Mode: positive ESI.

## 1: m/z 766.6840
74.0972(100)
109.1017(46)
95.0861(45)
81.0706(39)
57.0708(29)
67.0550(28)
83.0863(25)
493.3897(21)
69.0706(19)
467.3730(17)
Fragments with one fitting formula: 109.1017 C8H13+, 95.0861 C7H11+, 83.0863 C6H11+, 81.0706 C6H9+, 74.0972 C4H12N+, 69.0706 C5H9+, 67.0550 C5H7+. It comes off at 974 s. Energy setting: 27.5.

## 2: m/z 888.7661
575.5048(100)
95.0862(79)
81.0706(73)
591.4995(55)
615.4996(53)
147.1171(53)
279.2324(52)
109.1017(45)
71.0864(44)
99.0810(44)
Best ion formula, uncertain: C55H102NO7+. It comes off at 978 s. Energy setting: 27.5.
Peak formulas, by exact mass: m/z 71.0864 C5H11+; m/z 81.0706 C6H9+; m/z 95.0862 C7H11+; m/z 99.0810 C6H11O+; m/z 109.1017 C8H13+; m/z 147.1171 C11H15+; m/z 279.2324 C18H31O2+; m/z 575.5048 C37H67O4+; m/z 591.4995 C37H67O5+; m/z 615.4996 C39H67O5+

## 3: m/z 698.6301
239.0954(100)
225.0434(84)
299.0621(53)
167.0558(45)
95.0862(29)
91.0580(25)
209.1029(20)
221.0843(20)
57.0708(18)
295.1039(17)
Ion formula C42H84NO6+; adduct and structure open. A better scan would help confirm this. It comes off at 971 s. Energy setting: 27.5.

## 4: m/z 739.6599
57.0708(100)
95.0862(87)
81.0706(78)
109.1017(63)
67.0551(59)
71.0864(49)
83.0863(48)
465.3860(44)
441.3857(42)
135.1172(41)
Best ion formula, uncertain: C44H87N2O6+. Another ion of the same compound would help confirm this. Confidence 0.84. It comes off at 984 s. Energy setting: 27.5.
Peak formulas, by exact mass: m/z 57.0708 C4H9+; m/z 67.0551 C5H7+; m/z 71.0864 C5H11+; m/z 81.0706 C6H9+; m/z 83.0863 C6H11+; m/z 95.0862 C7H11+; m/z 109.1017 C8H13+

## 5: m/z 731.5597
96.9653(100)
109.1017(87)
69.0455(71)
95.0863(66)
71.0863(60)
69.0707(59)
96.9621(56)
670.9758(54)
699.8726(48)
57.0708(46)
Ion formula C43H80KO6+; adduct and structure open. Another ion of the same compound would help confirm this. It comes off at 969 s. Energy setting: 27.5.

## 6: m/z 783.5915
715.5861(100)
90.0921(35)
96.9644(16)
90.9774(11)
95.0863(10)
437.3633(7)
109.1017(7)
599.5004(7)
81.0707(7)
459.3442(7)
Ion formula C47H84KO6+; adduct and structure open. Another ion of the same compound would help confirm this. It comes off at 981 s. Energy setting: 27.5.

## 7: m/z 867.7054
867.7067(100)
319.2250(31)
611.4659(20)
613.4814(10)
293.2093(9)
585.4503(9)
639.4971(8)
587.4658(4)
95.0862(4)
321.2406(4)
Best ion formula, uncertain: C53H96NaO7+. It comes off at 978 s. Energy setting: 27.5.
Peak formulas, by exact mass: m/z 95.0862 C7H11+; m/z 293.2093 C16H30NaO3+; m/z 319.2250 C18H32NaO3+; m/z 321.2406 C18H34NaO3+; m/z 585.4503 C35H62NaO5+; m/z 587.4658 C35H64NaO5+; m/z 611.4659 C37H64NaO5+; m/z 613.4814 C37H66NaO5+; m/z 639.4971 C39H68NaO5+; m/z 867.7067 C53H96NaO7+ precursor

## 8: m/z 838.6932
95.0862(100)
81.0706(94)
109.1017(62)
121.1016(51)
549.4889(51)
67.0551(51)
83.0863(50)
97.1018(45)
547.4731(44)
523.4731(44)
C53H92NO6+; most likely C53H88O6 as [M+NH4]+. No structure assigned. Confidence 0.80. The spectrum may be mixed. It comes off at 971 s. Energy setting: 27.5.
Peak formulas, by exact mass: m/z 67.0551 C5H7+; m/z 81.0706 C6H9+; m/z 83.0863 C6H11+; m/z 95.0862 C7H11+; m/z 97.1018 C7H13+; m/z 109.1017 C8H13+; m/z 523.4731 C33H63O4+; m/z 547.4731 C35H63O4+; m/z 549.4889 C35H65O4+

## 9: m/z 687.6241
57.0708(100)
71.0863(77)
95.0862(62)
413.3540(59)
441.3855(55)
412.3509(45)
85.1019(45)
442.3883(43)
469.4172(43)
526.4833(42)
Fragments with one fitting formula: 95.0862 C7H11+, 85.1019 C6H13+, 71.0863 C5H11+. It comes off at 979 s. Energy setting: 27.5.

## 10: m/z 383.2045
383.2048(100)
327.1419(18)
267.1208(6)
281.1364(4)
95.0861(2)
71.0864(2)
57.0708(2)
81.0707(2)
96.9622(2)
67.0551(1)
[M+Na]+ of C18H32O7, probably Tributyl citrate, CCCCOC(=O)CC(O)(CC(=O)OCCCC)C(=O)OCCCC. Likely class: Carboxylic acids and derivatives. Confidence 0.87. It comes off at 981 s. Energy setting: 27.5.
Peak formulas, by exact mass: m/z 57.0708 C4H9+ from *CCCC; m/z 67.0551 C5H7+; m/z 71.0864 C5H11+; m/z 81.0707 C6H9+; m/z 95.0861 C7H11+; m/z 267.1208 C12H20NaO5+; m/z 281.1364 C13H22NaO5+; m/z 327.1419 C14H24NaO7+ loss of C4H8; m/z 383.2048 C18H32NaO7+ precursor
Ranked candidates for C18H32O7 [M+Na]+: Tributyl citrate, CCCCOC(=O)CC(O)(CC(=O)OCCCC)C(=O)OCCCC: 87%; tris(2-methylpropyl) 2-hydroxypropane-1,2,3-tricarboxylate, CC(C)COC(=O)CC(O)(CC(=O)OCC(C)C)C(=O)OCC(C)C: 6%; something else: 7%

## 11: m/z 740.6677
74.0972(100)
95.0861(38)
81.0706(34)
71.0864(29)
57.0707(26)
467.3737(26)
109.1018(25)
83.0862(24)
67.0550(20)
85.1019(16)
Ranked ion formulas (unconfirmed): C47H86N3O3+ (score 0.55, explains 87%). Assuming C47H86N3O3+: fragments: 109.1018 C8H13+, 95.0861 C7H11+, 85.1019 C6H13+, 83.0862 C6H11+, 81.0706 C6H9+, 74.0972 C4H12N+, 71.0864 C5H11+, 67.0550 C5H7+, 57.0707 C4H9+. It comes off at 966 s. Energy setting: 27.5.

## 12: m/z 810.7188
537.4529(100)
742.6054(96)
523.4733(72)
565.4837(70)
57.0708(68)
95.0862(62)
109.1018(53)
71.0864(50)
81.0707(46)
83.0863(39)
Best ion formula, uncertain: C49H96NO7+. It comes off at 977 s. Energy setting: 27.5.
Peak formulas, by exact mass: m/z 57.0708 C4H9+; m/z 71.0864 C5H11+; m/z 81.0707 C6H9+; m/z 83.0863 C6H11+; m/z 95.0862 C7H11+; m/z 109.1018 C8H13+; m/z 523.4733 C33H63O4+; m/z 537.4529 C33H61O5+; m/z 565.4837 C35H65O5+

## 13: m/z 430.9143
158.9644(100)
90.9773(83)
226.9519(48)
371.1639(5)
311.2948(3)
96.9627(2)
Likely salt cluster ion: C6H6O12Na7+. Confidence 0.84. It comes off at 968 s. Energy setting: 27.5.

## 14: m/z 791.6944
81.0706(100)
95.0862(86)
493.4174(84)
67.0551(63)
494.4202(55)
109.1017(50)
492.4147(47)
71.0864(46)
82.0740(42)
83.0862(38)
Best ion formula, uncertain: C49H92NO6+. The selected precursor is its M+1 isotope peak. Confidence 0.71. It comes off at 981 s. Energy setting: 27.5.

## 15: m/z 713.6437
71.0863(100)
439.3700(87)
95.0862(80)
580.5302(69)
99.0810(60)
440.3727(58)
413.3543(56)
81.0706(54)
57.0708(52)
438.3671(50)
Best ion formula, uncertain: C42H85N2O6+. Another ion of the same compound would help confirm this. It comes off at 984 s. Energy setting: 27.5.

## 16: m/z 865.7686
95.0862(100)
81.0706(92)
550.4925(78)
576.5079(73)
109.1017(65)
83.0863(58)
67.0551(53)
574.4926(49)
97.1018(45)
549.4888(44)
Best ion formula, uncertain: C53H102NO7+. It comes off at 967 s. Energy setting: 27.5.

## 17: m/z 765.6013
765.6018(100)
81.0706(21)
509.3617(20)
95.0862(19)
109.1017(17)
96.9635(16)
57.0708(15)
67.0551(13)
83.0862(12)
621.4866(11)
Best ion formula, uncertain: C47H82NaO6+. It comes off at 965 s. Energy setting: 27.5.
Peak formulas, by exact mass: m/z 57.0708 C4H9+; m/z 67.0551 C5H7+; m/z 81.0706 C6H9+; m/z 83.0862 C6H11+; m/z 95.0862 C7H11+; m/z 109.1017 C8H13+; m/z 509.3617 C31H50NaO4+; m/z 621.4866 C39H66NaO4+; m/z 765.6018 C47H82NaO6+ precursor

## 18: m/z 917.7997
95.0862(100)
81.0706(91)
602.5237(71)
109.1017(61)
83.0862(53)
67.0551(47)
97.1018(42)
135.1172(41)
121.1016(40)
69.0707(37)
Best ion formula, uncertain: C57H106NO7+. It comes off at 979 s. Energy setting: 27.5.

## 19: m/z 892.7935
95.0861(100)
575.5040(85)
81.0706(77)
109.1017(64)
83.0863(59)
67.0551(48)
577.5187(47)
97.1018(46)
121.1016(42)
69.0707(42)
Best ion formula, uncertain: C55H106NO7+. It comes off at 976 s. Energy setting: 27.5.
Peak formulas, by exact mass: m/z 67.0551 C5H7+; m/z 69.0707 C5H9+; m/z 81.0706 C6H9+; m/z 83.0863 C6H11+; m/z 95.0861 C7H11+; m/z 97.1018 C7H13+; m/z 109.1017 C8H13+

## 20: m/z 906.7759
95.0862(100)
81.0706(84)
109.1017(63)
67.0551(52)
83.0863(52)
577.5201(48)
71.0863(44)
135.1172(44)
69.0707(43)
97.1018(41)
Best ion formula, uncertain: C55H104NO8+. It comes off at 985 s. Energy setting: 27.5.
Peak formulas, by exact mass: m/z 67.0551 C5H7+; m/z 69.0707 C5H9+; m/z 71.0863 C5H11+; m/z 81.0706 C6H9+; m/z 83.0863 C6H11+; m/z 95.0862 C7H11+; m/z 97.1018 C7H13+; m/z 109.1017 C8H13+; m/z 577.5201 C37H69O4+

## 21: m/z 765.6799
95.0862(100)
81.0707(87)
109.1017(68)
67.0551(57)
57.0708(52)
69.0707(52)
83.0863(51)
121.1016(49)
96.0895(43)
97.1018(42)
Fragments with one fitting formula: 109.1017 C8H13+, 97.1018 C7H13+, 95.0862 C7H11+, 83.0863 C6H11+, 81.0707 C6H9+, 69.0707 C5H9+, 67.0551 C5H7+. It comes off at 986 s. Energy setting: 27.5.

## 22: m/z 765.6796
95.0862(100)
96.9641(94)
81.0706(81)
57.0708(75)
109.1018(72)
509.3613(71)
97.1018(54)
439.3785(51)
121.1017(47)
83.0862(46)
Fragments with one fitting formula: 109.1018 C8H13+, 97.1018 C7H13+, 95.0862 C7H11+, 83.0862 C6H11+, 81.0706 C6H9+. The spectrum may be mixed. It comes off at 966 s. Energy setting: 27.5.

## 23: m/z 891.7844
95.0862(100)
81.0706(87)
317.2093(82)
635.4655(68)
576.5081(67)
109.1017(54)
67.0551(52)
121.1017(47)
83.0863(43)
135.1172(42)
Best ion formula, uncertain: C55H104NO7+. It comes off at 970 s. Energy setting: 27.5.

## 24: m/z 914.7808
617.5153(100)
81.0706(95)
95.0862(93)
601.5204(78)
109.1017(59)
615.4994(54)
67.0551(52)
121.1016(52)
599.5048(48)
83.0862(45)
Best ion formula, uncertain: C57H104NO7+. It comes off at 968 s. Energy setting: 27.5.
Peak formulas, by exact mass: m/z 67.0551 C5H7+; m/z 81.0706 C6H9+; m/z 83.0862 C6H11+; m/z 95.0862 C7H11+; m/z 109.1017 C8H13+; m/z 599.5048 C39H67O4+; m/z 601.5204 C39H69O4+; m/z 615.4994 C39H67O5+; m/z 617.5153 C39H69O5+

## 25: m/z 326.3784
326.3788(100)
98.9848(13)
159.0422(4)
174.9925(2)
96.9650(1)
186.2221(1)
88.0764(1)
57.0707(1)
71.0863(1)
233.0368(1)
Best ion formula, uncertain: C22H48N+. It comes off at 968 s. Energy setting: 27.5.

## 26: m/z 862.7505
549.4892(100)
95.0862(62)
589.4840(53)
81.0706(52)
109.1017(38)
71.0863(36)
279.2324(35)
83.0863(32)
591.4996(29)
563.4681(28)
Best ion formula, uncertain: C53H100NO7+. It comes off at 978 s. Energy setting: 27.5.
Peak formulas, by exact mass: m/z 71.0863 C5H11+; m/z 81.0706 C6H9+; m/z 83.0863 C6H11+; m/z 95.0862 C7H11+; m/z 109.1017 C8H13+; m/z 279.2324 C18H31O2+; m/z 549.4892 C35H65O4+; m/z 563.4681 C35H63O5+; m/z 589.4840 C37H65O5+; m/z 591.4996 C37H67O5+

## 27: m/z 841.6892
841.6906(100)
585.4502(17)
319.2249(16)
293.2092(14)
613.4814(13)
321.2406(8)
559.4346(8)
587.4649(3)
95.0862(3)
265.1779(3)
Best ion formula, uncertain: C51H94NaO7+. It comes off at 970 s. Energy setting: 27.5.
Peak formulas, by exact mass: m/z 95.0862 C7H11+; m/z 265.1779 C14H26NaO3+; m/z 293.2092 C16H30NaO3+; m/z 319.2249 C18H32NaO3+; m/z 321.2406 C18H34NaO3+; m/z 559.4346 C33H60NaO5+; m/z 585.4502 C35H62NaO5+; m/z 613.4814 C37H66NaO5+; m/z 841.6906 C51H94NaO7+ precursor

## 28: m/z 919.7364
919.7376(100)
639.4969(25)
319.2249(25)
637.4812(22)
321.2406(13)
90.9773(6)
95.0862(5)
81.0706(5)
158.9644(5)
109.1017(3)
Best ion formula, uncertain: C57H100NaO7+. It comes off at 969 s. Energy setting: 27.5.
Peak formulas, by exact mass: m/z 81.0706 C6H9+; m/z 95.0862 C7H11+; m/z 109.1017 C8H13+; m/z 319.2249 C18H32NaO3+; m/z 321.2406 C18H34NaO3+; m/z 637.4812 C39H66NaO5+; m/z 639.4969 C39H68NaO5+; m/z 919.7376 C57H100NaO7+ precursor

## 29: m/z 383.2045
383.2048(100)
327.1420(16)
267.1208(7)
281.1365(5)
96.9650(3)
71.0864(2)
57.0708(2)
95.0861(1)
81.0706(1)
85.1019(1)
[M+Na]+ of C18H32O7, probably Tributyl citrate, CCCCOC(=O)CC(O)(CC(=O)OCCCC)C(=O)OCCCC. Likely class: Carboxylic acids and derivatives. Confidence 0.88. It comes off at 970 s. Energy setting: 27.5.
Peak formulas, by exact mass: m/z 57.0708 C4H9+ from *CCCC; m/z 71.0864 C5H11+; m/z 81.0706 C6H9+; m/z 85.1019 C6H13+; m/z 95.0861 C7H11+; m/z 267.1208 C12H20NaO5+; m/z 281.1365 C13H22NaO5+; m/z 327.1420 C14H24NaO7+ loss of C4H8; m/z 383.2048 C18H32NaO7+ precursor
Ranked candidates for C18H32O7 [M+Na]+: Tributyl citrate, CCCCOC(=O)CC(O)(CC(=O)OCCCC)C(=O)OCCCC: 88%; tris(2-methylpropyl) 2-hydroxypropane-1,2,3-tricarboxylate, CC(C)COC(=O)CC(O)(CC(=O)OCC(C)C)C(=O)OCC(C)C: 6%; something else: 6%

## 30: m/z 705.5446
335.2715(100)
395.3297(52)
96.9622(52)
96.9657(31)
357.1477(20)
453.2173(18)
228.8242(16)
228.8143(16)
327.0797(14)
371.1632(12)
Ion formula C41H78KO6+; adduct and structure open. Another ion of the same compound would help confirm this. It comes off at 975 s. Energy setting: 27.5.

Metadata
Species: Homo sapiens
Acquired on: Thermo Q Exactive Orbitrap
Study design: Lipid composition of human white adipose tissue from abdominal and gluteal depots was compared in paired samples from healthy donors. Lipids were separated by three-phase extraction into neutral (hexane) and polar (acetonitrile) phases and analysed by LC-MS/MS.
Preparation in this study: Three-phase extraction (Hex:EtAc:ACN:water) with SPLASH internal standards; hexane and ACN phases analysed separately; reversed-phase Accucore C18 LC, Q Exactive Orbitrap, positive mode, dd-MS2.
Sample: extract: hexane phase (neutral lipids); material: adipose tissue; clinical group: healthy; extraction phase: HEX
Title: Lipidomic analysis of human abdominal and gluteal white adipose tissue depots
